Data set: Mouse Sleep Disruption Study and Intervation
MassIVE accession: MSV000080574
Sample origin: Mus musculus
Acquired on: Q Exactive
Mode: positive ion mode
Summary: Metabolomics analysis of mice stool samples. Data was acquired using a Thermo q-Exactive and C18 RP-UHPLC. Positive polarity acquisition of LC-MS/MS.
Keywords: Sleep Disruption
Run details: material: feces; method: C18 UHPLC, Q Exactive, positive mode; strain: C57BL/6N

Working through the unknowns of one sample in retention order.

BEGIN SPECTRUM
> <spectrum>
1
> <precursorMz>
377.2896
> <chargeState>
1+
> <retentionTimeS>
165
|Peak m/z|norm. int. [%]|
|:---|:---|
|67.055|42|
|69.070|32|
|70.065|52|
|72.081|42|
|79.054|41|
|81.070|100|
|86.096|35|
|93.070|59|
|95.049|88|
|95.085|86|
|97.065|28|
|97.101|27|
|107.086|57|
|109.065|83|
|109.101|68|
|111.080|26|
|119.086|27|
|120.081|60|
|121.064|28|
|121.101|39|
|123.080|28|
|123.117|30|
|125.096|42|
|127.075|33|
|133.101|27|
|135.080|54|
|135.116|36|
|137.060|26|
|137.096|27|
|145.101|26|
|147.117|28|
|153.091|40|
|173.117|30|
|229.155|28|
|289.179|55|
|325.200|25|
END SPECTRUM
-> By mass alone: 147.117 C11H15+, 145.101 C11H13+, 135.116 C10H15+, 133.101 C10H13+, 123.117 C9H15+, 121.101 C9H13+, 120.081 C8H10N+, 119.086 C9H11+, 109.101 C8H13+, 107.086 C8H11+, 97.101 C7H13+, 95.085 C7H11+, 93.070 C7H9+, 86.096 C5H12N+, 81.070 C6H9+, 79.054 C6H7+, 72.081 C4H10N+, 70.065 C4H8N+, 69.070 C5H9+, 67.055 C5H7+. Possible markers: 120.081 (phenylalanine immonium), 86.096 (leucine or isoleucine immonium), 70.065 (proline immonium).

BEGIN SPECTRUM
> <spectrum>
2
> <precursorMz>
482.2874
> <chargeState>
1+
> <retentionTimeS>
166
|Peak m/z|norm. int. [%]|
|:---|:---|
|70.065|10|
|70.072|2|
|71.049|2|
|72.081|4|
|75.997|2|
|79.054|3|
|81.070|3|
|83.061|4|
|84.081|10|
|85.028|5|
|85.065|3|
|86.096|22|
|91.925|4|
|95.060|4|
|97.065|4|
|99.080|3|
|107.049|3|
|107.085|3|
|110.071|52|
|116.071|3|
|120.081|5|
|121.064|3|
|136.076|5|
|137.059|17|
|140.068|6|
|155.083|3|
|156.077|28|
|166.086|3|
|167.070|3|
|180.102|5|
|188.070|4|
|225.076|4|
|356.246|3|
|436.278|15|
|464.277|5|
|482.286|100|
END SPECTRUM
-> Candidate ion formulas, none certain: C24H40N3O7+ (92% of fragment height). By mass alone: 136.076 C8H10NO+, 120.081 C8H10N+, 116.071 C5H10NO2+, 107.085 C8H11+, 95.060 C5H7N2+, 86.096 C5H12N+, 85.065 C5H9O+, 85.028 C4H5O2+, 84.081 C5H10N+, 83.061 C4H7N2+, 81.070 C6H9+, 79.054 C6H7+, 72.081 C4H10N+, 70.065 C4H8N+. Possible markers: 86.096 (leucine or isoleucine immonium), 84.081 (lysine or pipecolate immonium), 70.065 (proline immonium).

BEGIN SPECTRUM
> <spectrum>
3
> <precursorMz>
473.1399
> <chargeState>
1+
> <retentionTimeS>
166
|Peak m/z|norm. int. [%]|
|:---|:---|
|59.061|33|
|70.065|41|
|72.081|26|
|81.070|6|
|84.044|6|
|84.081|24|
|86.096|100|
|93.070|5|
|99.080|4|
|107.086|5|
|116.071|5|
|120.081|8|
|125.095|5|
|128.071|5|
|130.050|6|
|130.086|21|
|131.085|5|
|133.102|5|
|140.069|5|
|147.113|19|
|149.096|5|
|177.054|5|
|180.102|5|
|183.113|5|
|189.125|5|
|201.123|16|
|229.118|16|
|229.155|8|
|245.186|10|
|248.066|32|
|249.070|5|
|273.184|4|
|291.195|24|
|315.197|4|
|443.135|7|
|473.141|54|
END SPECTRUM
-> By mass alone: 130.050 C5H8NO3+, 128.071 C6H10NO2+, 120.081 C8H10N+, 107.086 C8H11+, 86.096 C5H12N+, 84.081 C5H10N+, 84.044 C4H6NO+, 81.070 C6H9+, 72.081 C4H10N+, 70.065 C4H8N+, 59.061 C2H7N2+. Possible markers: 86.096 (leucine or isoleucine immonium), 84.081 (lysine or pipecolate immonium), 70.065 (proline immonium).
